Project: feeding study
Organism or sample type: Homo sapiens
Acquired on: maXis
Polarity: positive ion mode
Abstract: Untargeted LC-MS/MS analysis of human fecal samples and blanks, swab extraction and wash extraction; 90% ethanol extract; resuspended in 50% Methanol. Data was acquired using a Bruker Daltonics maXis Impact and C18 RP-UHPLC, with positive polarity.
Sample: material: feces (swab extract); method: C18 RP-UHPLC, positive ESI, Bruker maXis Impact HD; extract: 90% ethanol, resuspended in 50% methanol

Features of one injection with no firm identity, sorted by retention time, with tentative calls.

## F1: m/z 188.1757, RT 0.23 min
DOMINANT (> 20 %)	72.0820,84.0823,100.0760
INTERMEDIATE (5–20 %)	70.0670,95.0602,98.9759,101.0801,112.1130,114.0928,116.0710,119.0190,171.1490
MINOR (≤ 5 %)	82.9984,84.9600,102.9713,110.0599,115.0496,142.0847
[M+H]+ of C9H21N3O, probably N1-Acetylspermidine, CC(=O)NCCCNCCCCN.
Peaks: 171.1490 = C9H19N2O+ (NH3 lost) | 114.0928 = C6H12NO+ (C3H10N2 lost) | 112.1130 = C7H14N+ (C2H8N2O lost) | 100.0760 = C5H10NO+ from *CCCNC(C)=O | 95.0602 = C5H7N2+ (C4H15NO lost) | 84.0823 = C5H10N+ | 72.0820 = C4H10N+ from *CCCCN
Structure candidates for C9H21N3O [M+H]+, most likely first: N1-Acetylspermidine, CC(=O)NCCCNCCCCN 80% | not listed 20%

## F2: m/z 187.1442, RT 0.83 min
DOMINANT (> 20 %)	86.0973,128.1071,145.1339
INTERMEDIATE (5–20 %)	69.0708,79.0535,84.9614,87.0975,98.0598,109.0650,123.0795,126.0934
Tentatively N-(5-acetamidopentyl)acetamide, CC(=O)NCCCCCNC(C)=O (C9H18N2O2, [M+H]+).
Peaks: 145.1339 = C7H17N2O+ (C2H2O lost) | 128.1071 = C7H14NO+ (C2H5NO lost) | 109.0650 = C7H9O+ (C2H10N2O lost) | 98.0598 = C5H8NO+ (C4H11NO lost) | 86.0973 = C5H12N+ | 79.0535 = C6H7+ | 69.0708 = C5H9+
Structure candidates for C9H18N2O2 [M+H]+, most likely first: N-(5-acetamidopentyl)acetamide, CC(=O)NCCCCCNC(C)=O 51% | not listed 49%

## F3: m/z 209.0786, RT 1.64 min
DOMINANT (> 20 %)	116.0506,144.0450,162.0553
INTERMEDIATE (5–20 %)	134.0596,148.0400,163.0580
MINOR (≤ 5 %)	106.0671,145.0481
Tentative composition C11H13O4+. This spectrum alone may not be enough to confirm it. Some main peaks are unassigned, so the spectrum may be mixed.

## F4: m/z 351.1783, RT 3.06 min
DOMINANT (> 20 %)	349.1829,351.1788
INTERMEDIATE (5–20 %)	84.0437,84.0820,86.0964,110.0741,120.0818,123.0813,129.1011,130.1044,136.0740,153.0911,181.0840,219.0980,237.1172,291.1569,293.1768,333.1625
Small ions: 86.0964 C5H12N+, 84.0820 C5H10N+.

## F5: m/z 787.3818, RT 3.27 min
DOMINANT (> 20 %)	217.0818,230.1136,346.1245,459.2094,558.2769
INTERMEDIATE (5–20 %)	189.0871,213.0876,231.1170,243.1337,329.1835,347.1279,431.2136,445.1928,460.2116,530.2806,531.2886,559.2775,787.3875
Ion C33H55N8O14+, likely [M+H]+ of C33H54N8O14; structure open.

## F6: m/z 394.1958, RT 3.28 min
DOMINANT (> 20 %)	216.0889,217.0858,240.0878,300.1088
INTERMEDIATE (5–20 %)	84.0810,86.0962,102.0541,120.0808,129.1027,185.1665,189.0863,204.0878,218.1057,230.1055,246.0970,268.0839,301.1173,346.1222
[M+H]+ of C19H27N3O6; a weak lead is Glu-Val-Phe, CC(C)C(NC(=O)C(N)CCC(=O)O)C(=O)NC(Cc1ccccc1)C(=O)O or something close to it. A better scan would help confirm this.
Peaks: 301.1173 = C16H17N2O4+ (C3H11NO2 lost) | 268.0839 = C12H14NO6+ | 246.0970 = C10H16NO6+ | 240.0878 = C11H14NO5+ | 217.0858 = C13H13O3+ | 216.0889 = C9H14NO5+ | 204.0878 = C8H14NO5+ | 189.0863 = C7H13N2O4+ | 185.1665 = C10H21N2O+ | 129.1027 = C6H13N2O+ | 120.0808 = C8H10N+ | 102.0541 = C4H8NO2+ | 86.0962 = C5H12N+ | 84.0810 = C5H10N+
Structure candidates for C19H27N3O6 [M+H]+, most likely first: Glu-Val-Phe, CC(C)C(NC(=O)C(N)CCC(=O)O)C(=O)NC(Cc1ccccc1)C(=O)O 5% | Glu-Phe-Val, CC(C)C(NC(=O)C(Cc1ccccc1)NC(=O)C(N)CCC(=O)O)C(=O)O 5% | not listed 90%

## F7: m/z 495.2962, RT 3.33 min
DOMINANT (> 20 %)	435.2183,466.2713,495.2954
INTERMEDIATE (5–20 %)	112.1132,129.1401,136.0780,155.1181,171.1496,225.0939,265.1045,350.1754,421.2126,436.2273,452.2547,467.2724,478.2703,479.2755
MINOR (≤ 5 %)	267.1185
Ion C28H39N4O4+, likely [M+H]+ of C28H38N4O4; structure open.
Peaks: 495.2954 = C28H39N4O4+ (precursor) | 478.2703 = C28H36N3O4+ (NH3 lost) | 466.2713 = C27H36N3O4+ (CH3N lost) | 452.2547 = C26H34N3O4+ (C2H5N lost) | 436.2273 = C25H30N3O4+ (C3H9N lost) | 421.2126 = C25H29N2O4+ (C3H10N2 lost) | 350.1754 = C22H24NO3+ | 267.1185 = C21H15+ | 265.1045 = C21H13+ | 171.1496 = C9H19N2O+ | 155.1181 = C8H15N2O+ | 129.1401 = C7H17N2+ | 112.1132 = C7H14N+
Structure candidates for C28H38N4O4 [M+H]+, most likely first: O=C1CC2NCCCNCCCCN(CCCN1)C(=O)CCc1ccc(O)c(c1)Oc1ccc2cc1 (in silico) 14% | O=C1CC2NCCCNCCCCN(CCCN1)C(=O)C(Cc1ccc(O)cc1)c1cc2ccc1O (in silico) 3% | not listed 83%

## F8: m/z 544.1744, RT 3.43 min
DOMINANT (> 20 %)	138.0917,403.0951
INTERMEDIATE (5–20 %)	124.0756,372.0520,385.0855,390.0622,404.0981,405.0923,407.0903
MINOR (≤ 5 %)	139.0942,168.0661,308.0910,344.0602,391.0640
Tentative formulas, best first: C26H30N3O8S+ 0.09.

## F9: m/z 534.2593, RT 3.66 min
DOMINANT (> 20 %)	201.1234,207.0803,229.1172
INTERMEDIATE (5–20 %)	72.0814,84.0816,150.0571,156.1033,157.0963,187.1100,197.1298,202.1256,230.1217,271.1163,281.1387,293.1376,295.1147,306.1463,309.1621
Small ions: 84.0816 C5H10N+, 72.0814 C4H10N+.

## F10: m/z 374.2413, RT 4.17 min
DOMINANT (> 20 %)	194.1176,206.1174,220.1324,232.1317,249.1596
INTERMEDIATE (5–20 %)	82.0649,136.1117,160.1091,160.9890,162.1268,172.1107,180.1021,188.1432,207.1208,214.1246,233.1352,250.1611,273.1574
Ion C21H32N3O3+, likely [M+H]+ of C21H31N3O3; structure open.
Peaks: 273.1574 = C16H21N2O2+ | 249.1596 = C14H21N2O2+ | 232.1317 = C14H18NO2+ | 220.1324 = C13H18NO2+ | 214.1246 = C14H16NO+ | 206.1174 = C12H16NO2+ | 194.1176 = C11H16NO2+ | 188.1432 = C13H18N+ | 180.1021 = C10H14NO2+ | 172.1107 = C12H14N+ | 162.1268 = C11H16N+ | 160.1091 = C6H14N3O2+ | 136.1117 = C9H14N+ | 82.0649 = C5H8N+

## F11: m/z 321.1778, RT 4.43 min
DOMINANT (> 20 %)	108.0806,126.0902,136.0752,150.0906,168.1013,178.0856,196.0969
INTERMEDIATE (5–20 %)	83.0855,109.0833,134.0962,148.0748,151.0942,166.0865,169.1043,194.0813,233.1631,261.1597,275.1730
Ion C17H25N2O4+, likely [M+H]+ of C17H24N2O4; structure open.
Peaks: 275.1730 = C16H23N2O2+ (CH2O2 lost) | 261.1597 = C15H21N2O2+ (C2H4O2 lost) | 196.0969 = C10H14NO3+ | 194.0813 = C10H12NO3+ | 178.0856 = C10H12NO2+ | 168.1013 = C9H14NO2+ | 166.0865 = C9H12NO2+ | 150.0906 = C9H12NO+ | 148.0748 = C9H10NO+ | 136.0752 = C8H10NO+ | 134.0962 = C9H12N+ | 126.0902 = C7H12NO+ | 108.0806 = C7H10N+ | 83.0855 = C6H11+

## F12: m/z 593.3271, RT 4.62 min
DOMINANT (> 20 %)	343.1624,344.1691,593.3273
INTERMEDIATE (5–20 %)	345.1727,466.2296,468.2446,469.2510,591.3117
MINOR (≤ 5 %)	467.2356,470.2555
Ion C33H45N4O6+, likely [M+H]+ of C33H44N4O6; structure open. A better scan would help confirm this.
Peaks: 469.2510 = C30H33N2O3+ | 467.2356 = C30H31N2O3+ | 466.2296 = C26H32N3O5+
Structure candidates for C33H44N4O6 [M+H]+, most likely first: CCC1=C(C)C(=O)NC1CC1=NC(=Cc2[nH]c(CC3NC(=O)C(CC)C3C)c(C)c2CCC(=O)O)C(CCC(=O)O)=C1C (in silico) 9% | CCC=C(C)C(Cc1[nH]c(C=C2N=C(CC3NC(=O)C(C)=C3CC)C(C)=C2CCC(=O)O)c(CCC(=O)O)c1C)NC=O 3% | not listed 88%

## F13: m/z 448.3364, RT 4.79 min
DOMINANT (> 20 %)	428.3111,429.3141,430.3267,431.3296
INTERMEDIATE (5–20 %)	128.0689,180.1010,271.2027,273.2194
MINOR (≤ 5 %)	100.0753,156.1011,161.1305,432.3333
Precursor loses H2O to 430.3267.

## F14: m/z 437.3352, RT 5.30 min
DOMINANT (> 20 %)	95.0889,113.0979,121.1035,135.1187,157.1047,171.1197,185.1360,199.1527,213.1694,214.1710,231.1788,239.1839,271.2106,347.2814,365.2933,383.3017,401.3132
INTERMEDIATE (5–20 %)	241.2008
Precursor loses 2 H2O to 401.3132, 3 H2O to 383.3017. Small ions: 135.1187 C10H15+, 113.0979 C7H13O+.

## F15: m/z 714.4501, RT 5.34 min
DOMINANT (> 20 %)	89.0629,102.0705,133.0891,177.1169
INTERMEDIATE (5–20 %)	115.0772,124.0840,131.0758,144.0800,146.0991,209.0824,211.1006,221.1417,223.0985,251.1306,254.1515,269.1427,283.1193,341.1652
Small ions: 115.0772 C6H11O2+.
